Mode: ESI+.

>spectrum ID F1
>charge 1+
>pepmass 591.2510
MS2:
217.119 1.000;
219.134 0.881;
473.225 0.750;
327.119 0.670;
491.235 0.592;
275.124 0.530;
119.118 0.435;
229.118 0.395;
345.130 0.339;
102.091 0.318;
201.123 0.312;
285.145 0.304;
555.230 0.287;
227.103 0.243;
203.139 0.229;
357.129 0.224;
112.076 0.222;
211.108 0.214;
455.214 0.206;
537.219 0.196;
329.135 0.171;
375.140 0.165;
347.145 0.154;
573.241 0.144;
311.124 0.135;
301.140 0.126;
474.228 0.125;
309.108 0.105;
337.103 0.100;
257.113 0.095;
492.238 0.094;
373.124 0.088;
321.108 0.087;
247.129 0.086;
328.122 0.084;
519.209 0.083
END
C24H39N4O13+; most likely C24H38N4O13 as [M+H]+. No structure assigned. (p = 0.88). RT = 2.6 min.
Peak formulas, by exact mass: 102.091: C5H12NO+ | 112.076: C6H10NO+ | 119.118: C5H15N2O+ | 201.123: C9H17N2O3+ | 203.139: C9H19N2O3+ | 211.108: C10H15N2O3+ | 217.119: C9H17N2O4+ | 219.134: C9H19N2O4+ | 227.103: C10H15N2O4+ | 229.118: C10H17N2O4+ | 247.129: C10H19N2O5+ | 257.113: C11H17N2O5+ | 275.124: C11H19N2O6+ | 285.145: C13H21N2O5+ | 301.140: C13H21N2O6+ | 309.108: C14H17N2O6+ | 311.124: C14H19N2O6+ | 321.108: C15H17N2O6+ | 327.119: C14H19N2O7+ | 329.135: C14H21N2O7+ | 337.103: C15H17N2O7+ | 345.130: C14H21N2O8+ | 347.145: C14H23N2O8+ | 357.129: C15H21N2O8+ | 373.124: C15H21N2O9+ | 375.140: C15H23N2O9+ | 491.235: C20H35N4O10+ (loss of C4H4O3) | 537.219: C24H33N4O10+ (loss of 3 H2O) | 555.230: C24H35N4O11+ (loss of 2 H2O) | 573.241: C24H37N4O12+ (loss of H2O)

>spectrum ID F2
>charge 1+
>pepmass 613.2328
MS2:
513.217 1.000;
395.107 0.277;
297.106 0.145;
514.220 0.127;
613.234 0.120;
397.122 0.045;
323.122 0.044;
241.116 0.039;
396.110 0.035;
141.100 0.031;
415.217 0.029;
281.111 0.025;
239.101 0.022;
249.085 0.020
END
C24H38N4NaO13+; most likely C24H38N4O13 as [M+Na]+. No structure assigned. (p = 0.76). RT = 2.6 min.
Ranked candidates for C24H38N4O13 [M+Na]+: O=C(O)C=CC(=O)N(O)CCCCCNC(=O)CC(O)(CC(=O)NCCCCCN(O)C(=O)CCC(=O)O)C(=O)O (in silico) (0.13) | other (0.87)
Peak formulas, by exact mass: 297.106: C11H18N2NaO6+ | 323.122: C13H20N2NaO6+ | 395.107: C15H20N2NaO9+ | 397.122: C15H22N2NaO9+ | 513.217: C20H34N4NaO10+ (loss of C4H4O3) | 613.234: C24H38N4NaO13+ precursor

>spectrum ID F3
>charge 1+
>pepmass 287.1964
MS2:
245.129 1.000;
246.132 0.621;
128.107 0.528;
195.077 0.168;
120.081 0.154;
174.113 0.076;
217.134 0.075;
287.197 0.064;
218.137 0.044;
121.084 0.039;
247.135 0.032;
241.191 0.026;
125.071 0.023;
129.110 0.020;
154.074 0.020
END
C14H27N2O4+; most likely C14H26N2O4 as [M+H]+. No structure assigned. Some main peaks are unassigned, so the spectrum may be mixed. RT = 2.6 min

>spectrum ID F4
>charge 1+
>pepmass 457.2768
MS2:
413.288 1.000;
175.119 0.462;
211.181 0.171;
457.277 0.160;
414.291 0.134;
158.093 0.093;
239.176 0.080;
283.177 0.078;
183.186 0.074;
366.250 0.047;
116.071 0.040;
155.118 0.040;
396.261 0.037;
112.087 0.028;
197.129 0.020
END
Precursor loses CO2 to 413.288. Small ions: 158.093 C6H12N3O2+. Candidate ion formulas, none certain: C20H37N6O6+ (score 0.19, explains 89%). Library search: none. RT = 2.6 min

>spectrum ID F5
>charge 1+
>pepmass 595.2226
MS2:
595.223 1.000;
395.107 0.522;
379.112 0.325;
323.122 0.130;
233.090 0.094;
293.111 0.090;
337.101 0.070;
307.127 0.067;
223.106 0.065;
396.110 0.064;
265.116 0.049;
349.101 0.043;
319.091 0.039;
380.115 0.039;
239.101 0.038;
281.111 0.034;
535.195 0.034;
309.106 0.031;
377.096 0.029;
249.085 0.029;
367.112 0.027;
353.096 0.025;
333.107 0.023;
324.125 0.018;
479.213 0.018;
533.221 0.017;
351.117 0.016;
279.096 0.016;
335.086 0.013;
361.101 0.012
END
C24H36N4NaO12+; most likely C24H36N4O12 as [M+Na]+. No structure assigned. (p = 0.88). RT = 2.6 min.
Peak formulas, by exact mass: 223.106: C9H16N2NaO3+ | 233.090: C10H14N2NaO3+ | 239.101: C9H16N2NaO4+ | 249.085: C10H14N2NaO4+ | 265.116: C11H18N2NaO4+ | 281.111: C11H18N2NaO5+ | 293.111: C12H18N2NaO5+ | 307.127: C13H20N2NaO5+ | 309.106: C12H18N2NaO6+ | 319.091: C13H16N2NaO6+ | 323.122: C13H20N2NaO6+ | 333.107: C14H18N2NaO6+ | 337.101: C13H18N2NaO7+ | 349.101: C14H18N2NaO7+ | 353.096: C13H18N2NaO8+ | 367.112: C14H20N2NaO8+ | 377.096: C15H18N2NaO8+ | 379.112: C15H20N2NaO8+ | 395.107: C15H20N2NaO9+ | 595.223: C24H36N4NaO12+ precursor

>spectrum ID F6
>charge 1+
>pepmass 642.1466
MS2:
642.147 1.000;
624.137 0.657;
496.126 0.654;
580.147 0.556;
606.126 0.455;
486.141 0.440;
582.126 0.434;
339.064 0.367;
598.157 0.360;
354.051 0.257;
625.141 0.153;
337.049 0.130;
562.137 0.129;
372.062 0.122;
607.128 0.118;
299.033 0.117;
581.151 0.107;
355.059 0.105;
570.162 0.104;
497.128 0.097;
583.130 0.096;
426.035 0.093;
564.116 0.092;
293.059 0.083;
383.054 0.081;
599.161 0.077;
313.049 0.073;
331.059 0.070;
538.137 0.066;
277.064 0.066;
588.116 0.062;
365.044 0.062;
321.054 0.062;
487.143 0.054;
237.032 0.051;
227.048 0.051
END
Precursor loses H2O to 624.137, 2 H2O to 606.126, CO2 to 598.157, C2H4O2 to 582.126. Formula: undetermined. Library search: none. RT = 2.7 min

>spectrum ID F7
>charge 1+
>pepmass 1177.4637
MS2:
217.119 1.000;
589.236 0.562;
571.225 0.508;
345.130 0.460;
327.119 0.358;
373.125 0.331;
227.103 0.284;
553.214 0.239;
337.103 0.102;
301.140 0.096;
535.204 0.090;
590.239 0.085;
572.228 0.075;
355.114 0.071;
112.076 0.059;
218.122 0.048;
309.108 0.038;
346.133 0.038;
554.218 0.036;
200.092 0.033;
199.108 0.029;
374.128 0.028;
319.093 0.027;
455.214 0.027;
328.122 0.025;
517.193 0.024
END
Tentative composition C48H73N8O26+. (p = 0.52). RT = 2.7 min.
Peak formulas, by exact mass: 112.076: C6H10NO+ | 217.119: C9H17N2O4+ | 227.103: C10H15N2O4+ | 301.140: C13H21N2O6+

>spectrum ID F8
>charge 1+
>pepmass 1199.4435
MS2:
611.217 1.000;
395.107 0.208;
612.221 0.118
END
Tentative composition C48H72N8NaO26+. Some main peaks are unassigned, so the spectrum may be mixed. RT = 2.7 min

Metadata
Sample origin: Pseudomonas sp. GV082
Acquired on: Q Exactive
Sample metadata: method: C18 reverse phase, positive mode, Q Exactive; material: culture supernatant; extract: methanol-water (1:1); strain: Pseudomonas sp. GV082; medium: R2A
Study: Populus trees 153 microbial isolates
Repository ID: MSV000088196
